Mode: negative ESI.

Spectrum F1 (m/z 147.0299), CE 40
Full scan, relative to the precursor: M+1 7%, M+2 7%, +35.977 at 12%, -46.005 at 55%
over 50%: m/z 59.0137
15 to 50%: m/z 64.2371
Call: Best ion formula, uncertain: C5H7O5-. Another ion of the same compound would help confirm this. Retention time: 7.2 min.
Peak assignments: 59.0137 C2H3O2- loss of C3H4O3

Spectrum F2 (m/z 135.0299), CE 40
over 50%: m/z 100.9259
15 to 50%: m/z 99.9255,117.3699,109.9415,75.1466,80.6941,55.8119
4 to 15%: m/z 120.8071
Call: Composition C4H7O5-; not identified further. Much of the strong signal is not assigned to this ion. The spectrum may be mixed. Retention time: 7.2 min.

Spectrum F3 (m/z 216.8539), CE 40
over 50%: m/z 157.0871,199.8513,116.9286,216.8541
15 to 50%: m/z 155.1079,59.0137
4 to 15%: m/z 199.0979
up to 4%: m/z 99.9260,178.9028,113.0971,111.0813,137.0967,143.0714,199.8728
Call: Reads as inorganic or metal-containing ion. A better scan would help confirm this. The spectrum may be mixed. Retention time: 7.2 min.

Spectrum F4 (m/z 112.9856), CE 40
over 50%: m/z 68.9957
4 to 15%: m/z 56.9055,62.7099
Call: Tentatively Trifluoroacetic acid, O=C(O)C(F)(F)F (C2HF3O2, [M-H]-). A better scan would help confirm this. Retention time: 7.2 min.
Chance of each structure for C2HF3O2 [M-H]-: Trifluoroacetic acid, O=C(O)C(F)(F)F (0.67); 2,2-difluoro-2-hydroxyacetyl fluoride, O=C(F)C(O)(F)F (0.03); not listed (0.30)
Peak assignments: 68.9957 CF3- loss of CO2

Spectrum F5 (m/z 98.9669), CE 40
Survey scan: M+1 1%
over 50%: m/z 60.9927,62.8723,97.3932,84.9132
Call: Best ion formula, uncertain: CH2ClO3-. What was isolated is the M+2 isotope of that ion. Retention time: 7.2 min.

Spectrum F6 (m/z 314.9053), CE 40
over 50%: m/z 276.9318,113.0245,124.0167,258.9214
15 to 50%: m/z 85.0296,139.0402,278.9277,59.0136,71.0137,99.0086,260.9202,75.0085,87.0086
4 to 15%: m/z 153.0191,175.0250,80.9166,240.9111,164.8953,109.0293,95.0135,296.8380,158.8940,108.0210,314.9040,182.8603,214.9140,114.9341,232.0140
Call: Reads as inorganic or metal-containing ion. A better scan would help confirm this. The spectrum may be mixed. Retention time: 7.2 min.

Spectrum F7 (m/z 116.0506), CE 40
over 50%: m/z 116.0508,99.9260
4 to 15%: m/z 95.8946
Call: Best ion formula, uncertain: C8H6N-. Possibly formed in the source. The spectrum may be mixed. Retention time: 7.1 min.

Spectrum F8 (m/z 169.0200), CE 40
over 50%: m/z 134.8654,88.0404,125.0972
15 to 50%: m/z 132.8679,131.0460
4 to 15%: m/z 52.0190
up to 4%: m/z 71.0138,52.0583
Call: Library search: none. No formula scored well. The spectrum may be mixed. Retention time: 7.2 min.

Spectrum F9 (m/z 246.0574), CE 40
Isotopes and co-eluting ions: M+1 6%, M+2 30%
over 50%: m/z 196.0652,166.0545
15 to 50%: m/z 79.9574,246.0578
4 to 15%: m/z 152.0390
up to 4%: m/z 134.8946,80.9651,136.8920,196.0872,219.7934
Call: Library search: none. Candidate ion formulas, none certain: C7H17ClNO4S- (score 0.21, explains 83%); C6H17NO5PS- (score 0.11, explains 83%). Retention time: 7.2 min.

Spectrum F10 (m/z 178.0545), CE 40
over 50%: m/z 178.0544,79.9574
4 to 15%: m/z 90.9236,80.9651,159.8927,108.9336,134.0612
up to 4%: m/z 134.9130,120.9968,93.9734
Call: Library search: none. No formula scored well. The spectrum may be mixed. Retention time: 7.2 min.

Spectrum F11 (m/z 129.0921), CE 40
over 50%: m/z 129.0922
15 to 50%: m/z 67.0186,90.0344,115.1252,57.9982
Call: C7H13O2-; most likely C7H14O2 as [M-H]-. No structure assigned. The spectrum may be mixed. Retention time: 7.2 min.

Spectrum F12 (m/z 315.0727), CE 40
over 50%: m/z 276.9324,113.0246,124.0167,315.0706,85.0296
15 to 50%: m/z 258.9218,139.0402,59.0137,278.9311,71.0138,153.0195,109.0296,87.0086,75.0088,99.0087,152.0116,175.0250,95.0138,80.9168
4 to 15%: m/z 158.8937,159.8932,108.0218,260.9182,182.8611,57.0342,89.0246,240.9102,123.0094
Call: C13H15O9-; most likely C13H16O9 as [M-H]-. No structure assigned. Retention time: 7.2 min.
Chance of each structure for C13H16O9 [M-H]-: 2-methoxyhydroquinone glucuronide, COc1cc(OC2OC(C(=O)O)C(O)C(O)C2O)ccc1O (0.11); not listed (0.89)
Peak assignments: 315.0706 precursor; 175.0250 C6H7O6- loss of C7H8O3; 153.0195 C7H5O4- loss of C6H10O5; 152.0116 C7H4O4-•; 139.0402 C7H7O3- loss of C6H8O6; 124.0167 C6H4O3-•; 113.0246 C5H5O3-; 109.0296 C6H5O2-; 108.0218 C6H4O2-•; 99.0087 C4H3O3-; 95.0138 C5H3O2-; 89.0246 C3H5O3-; 87.0086 C3H3O3-; 85.0296 C4H5O2-; 75.0088 C2H3O3-; 71.0138 C3H3O2-; 59.0137 C2H3O2-; 57.0342 C3H5O-

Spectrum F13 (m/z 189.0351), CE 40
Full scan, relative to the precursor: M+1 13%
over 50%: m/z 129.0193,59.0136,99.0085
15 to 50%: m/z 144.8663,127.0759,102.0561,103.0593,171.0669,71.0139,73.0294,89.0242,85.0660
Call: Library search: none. No formula scored well. Retention time: 7.2 min.

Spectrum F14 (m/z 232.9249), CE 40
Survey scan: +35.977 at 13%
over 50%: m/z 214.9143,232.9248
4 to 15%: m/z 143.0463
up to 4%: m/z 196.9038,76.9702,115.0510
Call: Reads as inorganic or metal-containing ion. A better scan would help confirm this. Retention time: 7.2 min.

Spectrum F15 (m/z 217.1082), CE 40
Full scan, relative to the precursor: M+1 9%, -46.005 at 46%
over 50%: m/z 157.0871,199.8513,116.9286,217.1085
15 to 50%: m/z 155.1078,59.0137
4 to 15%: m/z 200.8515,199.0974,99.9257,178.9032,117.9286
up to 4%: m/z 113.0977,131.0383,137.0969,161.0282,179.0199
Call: Composition C10H17O5-; not identified further. Retention time: 7.1 min.

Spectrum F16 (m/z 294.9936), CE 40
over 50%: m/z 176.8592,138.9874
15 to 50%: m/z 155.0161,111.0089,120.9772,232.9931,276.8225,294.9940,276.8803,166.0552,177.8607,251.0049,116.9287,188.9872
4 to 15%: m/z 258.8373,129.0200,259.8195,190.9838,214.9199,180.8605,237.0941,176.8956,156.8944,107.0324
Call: Reads as inorganic or metal-containing ion. Retention time: 7.2 min.

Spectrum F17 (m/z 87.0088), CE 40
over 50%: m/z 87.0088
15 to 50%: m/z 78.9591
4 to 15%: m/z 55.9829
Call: Best ion formula, uncertain: C3H3O3-. A better scan would help confirm this. The spectrum may be mixed. Retention time: 7.2 min.

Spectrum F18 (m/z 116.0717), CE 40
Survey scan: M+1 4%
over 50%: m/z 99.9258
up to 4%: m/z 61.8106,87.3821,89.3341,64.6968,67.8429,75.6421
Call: Composition C5H10NO2-; not identified further. A better scan would help confirm this. Much of the strong signal is not assigned to this ion. Retention time: 7.2 min.

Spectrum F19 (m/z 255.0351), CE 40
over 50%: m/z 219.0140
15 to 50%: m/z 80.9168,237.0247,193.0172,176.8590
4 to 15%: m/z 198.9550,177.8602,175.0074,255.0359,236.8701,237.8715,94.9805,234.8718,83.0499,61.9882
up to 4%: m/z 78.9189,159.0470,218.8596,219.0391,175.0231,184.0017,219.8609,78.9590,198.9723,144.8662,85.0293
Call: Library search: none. No formula scored well. Precursor loses H2O to 237.0247, 2 H2O to 219.0140. The spectrum may be mixed. Retention time: 7.2 min.

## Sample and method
Mass spectrometer: Thermo Q Exactive HF-X Orbitrap
Run details: run type: pooled QC; method: negative ion data-dependent MS/MS; material: Blood (serum); chromatography: HILIC; SeQuant ZIC- pHILIC (150 x 2.1mm,5um)
Project: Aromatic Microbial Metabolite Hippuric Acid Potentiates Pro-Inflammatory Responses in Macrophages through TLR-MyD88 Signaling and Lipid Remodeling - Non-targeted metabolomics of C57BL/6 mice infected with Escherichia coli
